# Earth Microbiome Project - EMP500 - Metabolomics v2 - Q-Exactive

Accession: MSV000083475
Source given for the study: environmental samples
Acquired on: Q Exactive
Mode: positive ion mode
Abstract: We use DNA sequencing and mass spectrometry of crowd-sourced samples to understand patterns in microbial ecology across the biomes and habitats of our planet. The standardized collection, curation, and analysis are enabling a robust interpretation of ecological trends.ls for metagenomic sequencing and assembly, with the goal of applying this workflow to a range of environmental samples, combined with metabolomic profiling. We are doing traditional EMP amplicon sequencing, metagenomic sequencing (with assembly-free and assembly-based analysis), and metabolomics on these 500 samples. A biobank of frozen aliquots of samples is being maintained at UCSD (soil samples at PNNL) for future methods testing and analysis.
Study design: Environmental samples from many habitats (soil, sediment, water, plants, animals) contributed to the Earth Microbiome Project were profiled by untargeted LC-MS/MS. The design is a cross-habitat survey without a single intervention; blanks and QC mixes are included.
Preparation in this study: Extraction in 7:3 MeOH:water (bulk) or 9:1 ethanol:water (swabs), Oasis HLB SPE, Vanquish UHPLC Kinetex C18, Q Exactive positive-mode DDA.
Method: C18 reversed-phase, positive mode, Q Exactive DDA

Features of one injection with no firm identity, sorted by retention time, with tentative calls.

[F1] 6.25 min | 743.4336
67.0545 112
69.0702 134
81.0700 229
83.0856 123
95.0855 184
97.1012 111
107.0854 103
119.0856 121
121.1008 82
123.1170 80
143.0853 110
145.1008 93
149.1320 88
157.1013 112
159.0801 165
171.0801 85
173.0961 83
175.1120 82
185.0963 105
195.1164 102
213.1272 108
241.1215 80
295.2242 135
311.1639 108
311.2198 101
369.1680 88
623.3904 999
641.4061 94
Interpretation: Fragments with one fitting formula: 157.1013 C12H13+, 149.1320 C11H17+, 143.0853 C11H11+, 123.1170 C9H15+, 119.0856 C9H11+, 107.0854 C8H11+, 97.1012 C7H13+, 95.0855 C7H11+, 83.0856 C6H11+, 81.0700 C6H9+, 69.0702 C5H9+, 67.0545 C5H7+. Formula candidates: C40H64NaO11+, score 0.30.

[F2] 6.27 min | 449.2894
69.0702 155 C5H9+
81.0700 459 C6H9+
93.0699 169 C7H9+
95.0855 527 C7H11+
105.0335 700 C7H5O+
107.0855 250 C8H11+
109.1012 478 C8H13+
121.1010 327
123.1168 431 C9H15+
125.0232 244 C6H5O3+
135.1167 357
137.1322 200 C10H17+
149.1326 264 C11H17+
163.1475 147 C12H19+
167.0337 176 C8H7O4+
177.1639 204 C13H21+
185.0444 999 C8H9O5+
191.1794 381 C14H23+
195.0290 175 C9H7O5+
199.0599 125 C9H11O5+
231.0649 130 C13H11O4+
241.1059 128
249.0754 135 C13H13O5+
255.0650 322
309.1124 333
327.1226 643
381.1693 176
431.2772 309
Interpretation: Ion formula probably C26H41O6+.

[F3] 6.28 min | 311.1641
81.0701 130 C6H9+
93.0699 116 C7H9+
95.0855 164 C7H11+
107.0491 190 C7H7O+
107.0855 140 C8H11+
119.0855 181 C9H11+
143.0854 133 C11H11+
145.1012 150
157.1012 197 C12H13+
159.0804 164 C11H11O+
159.1167 131
169.1013 113 C13H13+
171.0804 125 C12H11O+
173.0963 211 C12H13O+
181.1011 160 C14H13+
185.0961 169 C13H13O+
195.0287 394
195.1167 215 C15H15+
209.0960 119 C15H13O+
213.1273 165 C15H17O+
223.1121 172 C16H15O+
237.1635 115 C18H21+
241.1222 184 C16H17O2+
255.0652 339
265.1587 267 C19H21O+
283.1693 180 C19H23O2+
293.1537 260 C20H21O2+
311.1639 999 C20H23O3+ (precursor)
Interpretation: Composition C20H23O3+; not identified further.
Candidates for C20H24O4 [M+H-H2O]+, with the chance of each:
- CC(C)C12CC3=C(C(=O)C1O2)C1(C)CCC2=C(COC2=O)C1CC3: 0.07
- C=C(C)C1CCC23OC2C(CC(C)=Cc2cc(C)c(o2)C1)OC3=O: 0.05
- CC(C)C12CC34OC3CC3C5=C(CCC3(C)C4=CC1O2)C(=O)OC5: 0.05
- not listed: 0.83

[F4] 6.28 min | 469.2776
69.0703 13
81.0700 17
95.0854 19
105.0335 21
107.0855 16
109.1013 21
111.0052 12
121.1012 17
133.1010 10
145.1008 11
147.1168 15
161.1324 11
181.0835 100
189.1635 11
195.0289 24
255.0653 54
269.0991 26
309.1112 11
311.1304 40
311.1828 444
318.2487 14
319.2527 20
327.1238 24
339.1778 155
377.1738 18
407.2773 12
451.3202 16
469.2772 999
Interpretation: Formula candidates: C23H42NaO8+, score 0.17.

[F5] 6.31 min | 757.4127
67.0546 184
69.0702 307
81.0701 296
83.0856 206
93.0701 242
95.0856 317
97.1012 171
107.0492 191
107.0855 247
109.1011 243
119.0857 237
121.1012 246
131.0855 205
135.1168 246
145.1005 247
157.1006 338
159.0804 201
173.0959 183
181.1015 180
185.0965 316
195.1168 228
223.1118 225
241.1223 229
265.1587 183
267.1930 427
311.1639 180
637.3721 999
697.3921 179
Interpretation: Precursor loses C2H4O2 to 697.3921. Fragments with one fitting formula: 131.0855 C10H11+, 119.0857 C9H11+, 109.1011 C8H13+, 107.0855 C8H11+, 107.0492 C7H7O+, 97.1012 C7H13+, 95.0856 C7H11+, 93.0701 C7H9+, 83.0856 C6H11+, 81.0701 C6H9+, 69.0702 C5H9+, 67.0546 C5H7+.

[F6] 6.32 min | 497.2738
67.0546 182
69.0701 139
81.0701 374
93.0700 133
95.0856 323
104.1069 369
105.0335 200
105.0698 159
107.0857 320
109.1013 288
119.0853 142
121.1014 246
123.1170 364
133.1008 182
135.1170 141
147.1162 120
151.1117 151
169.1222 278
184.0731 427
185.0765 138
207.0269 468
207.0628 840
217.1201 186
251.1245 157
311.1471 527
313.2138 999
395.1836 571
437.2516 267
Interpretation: Precursor loses C2H4O2 to 437.2516. Fragments with one fitting formula: 169.1222 C10H17O2+, 151.1117 C10H15O+, 123.1170 C9H15+, 119.0853 C9H11+, 109.1013 C8H13+, 107.0857 C8H11+, 105.0698 C8H9+, 104.1069 C5H14NO+, 95.0856 C7H11+, 93.0700 C7H9+, 81.0701 C6H9+, 69.0701 C5H9+, 67.0546 C5H7+. Possible markers: 104.1069 (choline).

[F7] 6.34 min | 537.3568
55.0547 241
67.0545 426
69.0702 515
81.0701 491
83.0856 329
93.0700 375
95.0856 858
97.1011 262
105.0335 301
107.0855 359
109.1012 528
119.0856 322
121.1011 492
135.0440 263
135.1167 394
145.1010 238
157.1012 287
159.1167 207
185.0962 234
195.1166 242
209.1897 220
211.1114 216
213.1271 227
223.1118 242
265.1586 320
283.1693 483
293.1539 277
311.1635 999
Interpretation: Formula candidates: C34H49O5+, score 0.72. Under C34H49O5+: peaks explained: 311.1635 C20H23O3+, 293.1539 C20H21O2+, 283.1693 C19H23O2+, 265.1586 C19H21O+, 223.1118 C16H15O+, 213.1271 C15H17O+, 211.1114 C15H15O+, 209.1897 C14H25O+, 195.1166 C15H15+, 185.0962 C13H13O+, 157.1012 C12H13+, 135.0440 C8H7O2+, 119.0856 C9H11+, 109.1012 C8H13+, 107.0855 C8H11+, 105.0335 C7H5O+, 97.1011 C7H13+, 95.0856 C7H11+, 93.0700 C7H9+, 83.0856 C6H11+, 81.0701 C6H9+, 69.0702 C5H9+, 67.0545 C5H7+, 55.0547 C4H7+. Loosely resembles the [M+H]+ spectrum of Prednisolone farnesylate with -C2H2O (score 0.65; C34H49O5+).

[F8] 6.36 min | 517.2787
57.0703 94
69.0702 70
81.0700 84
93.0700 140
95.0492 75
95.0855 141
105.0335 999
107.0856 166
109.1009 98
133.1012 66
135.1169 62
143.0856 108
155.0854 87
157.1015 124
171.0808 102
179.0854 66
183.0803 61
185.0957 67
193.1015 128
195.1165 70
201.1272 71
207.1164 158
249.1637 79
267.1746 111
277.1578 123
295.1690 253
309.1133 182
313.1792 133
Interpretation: Formula candidates: C29H41O8+, score 0.53. The first would be C29H40O8 as [M+H]+. Under C29H41O8+: fragment formulas: 313.1792 C20H25O3+, 295.1690 C20H23O2+, 277.1578 C20H21O+, 267.1746 C19H23O+, 249.1637 C19H21+, 207.1164 C16H15+, 201.1272 C14H17O+, 195.1165 C15H15+, 193.1015 C15H13+, 185.0957 C13H13O+, 183.0803 C13H11O+, 179.0854 C14H11+, 171.0808 C12H11O+, 157.1015 C12H13+, 155.0854 C12H11+, 143.0856 C11H11+, 109.1009 C8H13+, 107.0856 C8H11+, 105.0335 C7H5O+, 95.0855 C7H11+, 95.0492 C6H7O+, 93.0700 C7H9+, 81.0700 C6H9+, 69.0702 C5H9+, 57.0703 C4H9+.
